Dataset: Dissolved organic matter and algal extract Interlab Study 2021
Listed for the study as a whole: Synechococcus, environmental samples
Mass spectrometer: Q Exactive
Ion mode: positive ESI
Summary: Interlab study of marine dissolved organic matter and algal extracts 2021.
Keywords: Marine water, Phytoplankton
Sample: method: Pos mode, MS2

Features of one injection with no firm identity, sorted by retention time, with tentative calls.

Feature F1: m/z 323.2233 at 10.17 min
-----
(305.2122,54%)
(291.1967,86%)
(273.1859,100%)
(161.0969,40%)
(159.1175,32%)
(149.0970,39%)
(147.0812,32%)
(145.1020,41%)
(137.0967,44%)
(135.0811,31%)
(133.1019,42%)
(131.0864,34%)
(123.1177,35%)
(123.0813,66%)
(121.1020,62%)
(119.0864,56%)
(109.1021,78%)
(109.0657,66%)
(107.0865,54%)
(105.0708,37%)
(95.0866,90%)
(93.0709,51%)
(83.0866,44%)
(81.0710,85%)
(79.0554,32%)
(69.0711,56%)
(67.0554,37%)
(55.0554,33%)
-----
Precursor loses H2O to 305.2122, CH4O to 291.1967. Small ions: 159.1175 C12H15+, 145.1020 C11H13+, 131.0864 C10H11+, 123.1177 C9H15+, 119.0864 C9H11+, 109.1021 C8H13+, 109.0657 C7H9O+, 107.0865 C8H11+, 105.0708 C8H9+, 95.0866 C7H11+, 93.0709 C7H9+, 83.0866 C6H11+, 81.0710 C6H9+, 79.0554 C6H7+, 69.0711 C5H9+, 67.0554 C5H7+, 55.0554 C4H7+. Formula: undetermined. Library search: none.

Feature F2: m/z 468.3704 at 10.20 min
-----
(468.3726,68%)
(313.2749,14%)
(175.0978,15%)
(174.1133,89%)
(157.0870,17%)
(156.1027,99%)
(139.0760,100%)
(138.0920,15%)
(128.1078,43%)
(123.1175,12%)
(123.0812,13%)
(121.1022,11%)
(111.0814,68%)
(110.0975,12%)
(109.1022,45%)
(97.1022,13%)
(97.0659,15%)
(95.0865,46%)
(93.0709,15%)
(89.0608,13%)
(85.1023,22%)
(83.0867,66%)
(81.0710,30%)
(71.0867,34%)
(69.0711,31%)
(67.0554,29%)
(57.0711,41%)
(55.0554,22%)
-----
Candidate ion formulas, none certain: C27H50NO5+ (score 0.86, explains 100%). If C27H50NO5+: fragment formulas: 313.2749 C19H37O3+, 175.0978 C8H15O4+, 174.1133 C8H16NO3+, 157.0870 C8H13O3+, 156.1027 C8H14NO2+, 139.0760 C8H11O2+, 123.1175 C9H15+, 111.0814 C7H11O+, 109.1022 C8H13+, 97.1022 C7H13+, 97.0659 C6H9O+, 95.0865 C7H11+, 93.0709 C7H9+, 85.1023 C6H13+, 83.0867 C6H11+, 81.0710 C6H9+, 71.0867 C5H11+, 69.0711 C5H9+, 67.0554 C5H7+, 57.0711 C4H9+, 55.0554 C4H7+. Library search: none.

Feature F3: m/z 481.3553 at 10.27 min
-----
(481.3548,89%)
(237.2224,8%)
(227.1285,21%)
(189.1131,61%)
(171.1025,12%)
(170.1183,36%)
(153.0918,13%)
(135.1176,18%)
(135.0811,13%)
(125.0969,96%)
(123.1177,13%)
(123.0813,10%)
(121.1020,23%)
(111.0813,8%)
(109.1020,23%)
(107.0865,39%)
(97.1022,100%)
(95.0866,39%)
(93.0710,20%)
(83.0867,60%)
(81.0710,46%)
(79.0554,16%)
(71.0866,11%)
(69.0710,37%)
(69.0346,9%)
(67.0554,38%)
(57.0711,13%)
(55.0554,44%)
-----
Ion formula probably C28H49O6+. Estimated probability 0.81.
Peak assignments: 55.0554 C4H7+; 57.0711 C4H9+; 67.0554 C5H7+; 69.0346 C4H5O+; 69.0710 C5H9+; 71.0866 C5H11+; 79.0554 C6H7+; 81.0710 C6H9+; 83.0867 C6H11+; 93.0710 C7H9+; 95.0866 C7H11+; 97.1022 C7H13+; 107.0865 C8H11+; 109.1020 C8H13+; 111.0813 C7H11O+; 123.1177 C9H15+; 125.0969 C8H13O+; 135.1176 C10H15+; 153.0918 C9H13O2+; 171.1025 C9H15O3+; 189.1131 C9H17O4+; 227.1285 C12H19O4+; 237.2224 C16H29O+; 481.3548 C28H49O6+ precursor

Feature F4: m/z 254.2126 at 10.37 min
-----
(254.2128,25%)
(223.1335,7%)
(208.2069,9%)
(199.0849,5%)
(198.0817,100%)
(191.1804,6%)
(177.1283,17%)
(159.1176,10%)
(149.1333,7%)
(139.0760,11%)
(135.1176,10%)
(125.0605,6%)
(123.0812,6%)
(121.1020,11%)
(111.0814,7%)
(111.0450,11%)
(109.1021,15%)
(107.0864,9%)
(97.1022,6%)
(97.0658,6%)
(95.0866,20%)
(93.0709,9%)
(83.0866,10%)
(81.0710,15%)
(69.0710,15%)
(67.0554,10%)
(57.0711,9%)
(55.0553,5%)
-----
C15H28NO2+; most likely C15H24O2 as [M+NH4]+. No structure assigned. Estimated probability 0.78.
Peak assignments: 55.0553 C4H7+ (C11H21NO2 lost); 57.0711 C4H9+ (C11H19NO2 lost); 67.0554 C5H7+ (C10H21NO2 lost); 69.0710 C5H9+ (C10H19NO2 lost); 81.0710 C6H9+ (C9H19NO2 lost); 83.0866 C6H11+ (C9H17NO2 lost); 93.0709 C7H9+ (C8H19NO2 lost); 95.0866 C7H11+ (C8H17NO2 lost); 97.0658 C6H9O+ (C9H19NO lost); 97.1022 C7H13+ (C8H15NO2 lost); 107.0864 C8H11+ (C7H17NO2 lost); 109.1021 C8H13+ (C7H15NO2 lost); 111.0450 C6H7O2+ (C9H21N lost); 111.0814 C7H11O+ (C8H17NO lost); 125.0605 C7H9O2+ (C8H19N lost); 135.1176 C10H15+ (C5H13NO2 lost); 139.0760 C8H11O2+ (C7H17N lost); 149.1333 C11H17+ (C4H11NO2 lost); 159.1176 C12H15+ (C3H13NO2 lost); 177.1283 C12H17O+ (C3H11NO lost); 191.1804 C14H23+ (CH5NO2 lost); 208.2069 C14H26N+ (CH2O2 lost); 254.2128 C15H28NO2+ precursor

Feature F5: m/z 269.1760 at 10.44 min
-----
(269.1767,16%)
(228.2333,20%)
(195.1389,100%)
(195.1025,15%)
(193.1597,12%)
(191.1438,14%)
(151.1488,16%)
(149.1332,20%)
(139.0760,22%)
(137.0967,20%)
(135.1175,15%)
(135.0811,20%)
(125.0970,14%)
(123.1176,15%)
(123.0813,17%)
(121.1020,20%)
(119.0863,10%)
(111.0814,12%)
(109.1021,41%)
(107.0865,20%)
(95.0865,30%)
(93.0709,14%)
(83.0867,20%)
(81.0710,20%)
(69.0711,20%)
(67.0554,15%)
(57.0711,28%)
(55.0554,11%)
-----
C15H25O4+; most likely C15H24O4 as [M+H]+. No structure assigned. Estimated probability 0.89.
Peak assignments: 55.0554 C4H7+; 57.0711 C4H9+; 67.0554 C5H7+; 69.0711 C5H9+; 81.0710 C6H9+ (C9H16O4 lost); 83.0867 C6H11+ (C9H14O4 lost); 93.0709 C7H9+ (C8H16O4 lost); 95.0865 C7H11+ (C8H14O4 lost); 107.0865 C8H11+ (C7H14O4 lost); 109.1021 C8H13+ (C7H12O4 lost); 111.0814 C7H11O+ (C8H14O3 lost); 119.0863 C9H11+ (C6H14O4 lost); 123.1176 C9H15+ (C6H10O4 lost); 125.0970 C8H13O+ (C7H12O3 lost); 135.1175 C10H15+ (C5H10O4 lost); 137.0967 C9H13O+ (C6H12O3 lost); 139.0760 C8H11O2+ (C7H14O2 lost); 149.1332 C11H17+ (C4H8O4 lost); 151.1488 C11H19+ (C4H6O4 lost); 191.1438 C13H19O+ (C2H6O3 lost); 193.1597 C13H21O+ (C2H4O3 lost); 195.1025 C11H15O3+ (C4H10O lost); 195.1389 C12H19O2+ (C3H6O2 lost); 269.1767 C15H25O4+ precursor

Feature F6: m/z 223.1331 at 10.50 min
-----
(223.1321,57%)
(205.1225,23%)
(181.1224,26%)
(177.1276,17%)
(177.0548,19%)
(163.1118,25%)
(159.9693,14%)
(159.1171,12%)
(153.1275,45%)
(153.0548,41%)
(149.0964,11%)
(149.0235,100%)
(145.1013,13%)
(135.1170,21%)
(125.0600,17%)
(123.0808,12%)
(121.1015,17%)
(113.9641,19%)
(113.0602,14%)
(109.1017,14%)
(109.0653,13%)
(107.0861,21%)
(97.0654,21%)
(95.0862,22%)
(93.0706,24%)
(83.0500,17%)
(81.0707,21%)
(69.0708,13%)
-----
Precursor loses H2O to 205.1225, C2H2O to 181.1224, CH2O2 to 177.1276, C2H4O2 to 163.1118. Small ions: 159.1171 C12H15+, 145.1013 C11H13+, 135.1170 C10H15+, 109.1017 C8H13+, 107.0861 C8H11+, 95.0862 C7H11+, 93.0706 C7H9+, 83.0500 C5H7O+, 81.0707 C6H9+, 69.0708 C5H9+. Formula: undetermined. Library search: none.

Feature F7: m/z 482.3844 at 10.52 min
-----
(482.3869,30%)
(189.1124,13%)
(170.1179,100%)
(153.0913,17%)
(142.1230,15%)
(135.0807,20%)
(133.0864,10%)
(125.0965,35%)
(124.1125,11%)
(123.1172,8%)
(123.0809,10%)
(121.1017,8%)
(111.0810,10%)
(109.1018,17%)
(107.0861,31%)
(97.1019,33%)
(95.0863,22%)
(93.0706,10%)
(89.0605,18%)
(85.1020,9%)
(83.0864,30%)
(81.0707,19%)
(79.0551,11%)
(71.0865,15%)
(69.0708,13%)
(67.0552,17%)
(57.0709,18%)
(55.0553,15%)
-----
Ion formula probably C28H52NO5+. Another ion of the same compound would help confirm this. Estimated probability 0.61.
Peak assignments: 55.0553 C4H7+; 57.0709 C4H9+; 67.0552 C5H7+; 69.0708 C5H9+; 71.0865 C5H11+; 79.0551 C6H7+; 81.0707 C6H9+; 83.0864 C6H11+; 85.1020 C6H13+; 93.0706 C7H9+; 95.0863 C7H11+; 97.1019 C7H13+; 107.0861 C8H11+; 109.1018 C8H13+; 111.0810 C7H11O+; 123.1172 C9H15+; 124.1125 C8H14N+; 125.0965 C8H13O+; 142.1230 C8H16NO+; 153.0913 C9H13O2+; 170.1179 C9H16NO2+; 189.1124 C9H17O4+; 482.3869 C28H52NO5+ precursor

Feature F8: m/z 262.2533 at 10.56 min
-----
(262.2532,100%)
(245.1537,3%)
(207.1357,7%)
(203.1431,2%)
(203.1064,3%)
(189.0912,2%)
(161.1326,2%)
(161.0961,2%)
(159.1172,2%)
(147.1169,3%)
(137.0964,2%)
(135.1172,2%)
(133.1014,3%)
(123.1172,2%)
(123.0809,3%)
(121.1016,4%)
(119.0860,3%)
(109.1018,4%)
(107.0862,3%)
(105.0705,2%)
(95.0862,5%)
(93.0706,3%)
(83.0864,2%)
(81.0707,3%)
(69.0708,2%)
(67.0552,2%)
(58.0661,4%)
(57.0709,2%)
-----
Ion formula probably C18H32N+. Estimated probability 0.72.
Peak assignments: 57.0709 C4H9+; 58.0661 C3H8N+; 67.0552 C5H7+ (C13H25N lost); 69.0708 C5H9+ (C13H23N lost); 81.0707 C6H9+ (C12H23N lost); 83.0864 C6H11+ (C12H21N lost); 93.0706 C7H9+ (C11H23N lost); 95.0862 C7H11+ (C11H21N lost); 105.0705 C8H9+ (C10H23N lost); 107.0862 C8H11+ (C10H21N lost); 109.1018 C8H13+ (C10H19N lost); 119.0860 C9H11+ (C9H21N lost); 123.1172 C9H15+ (C9H17N lost); 135.1172 C10H15+ (C8H17N lost); 147.1169 C11H15+ (C7H17N lost); 161.1326 C12H17+ (C6H15N lost); 262.2532 C18H32N+ precursor
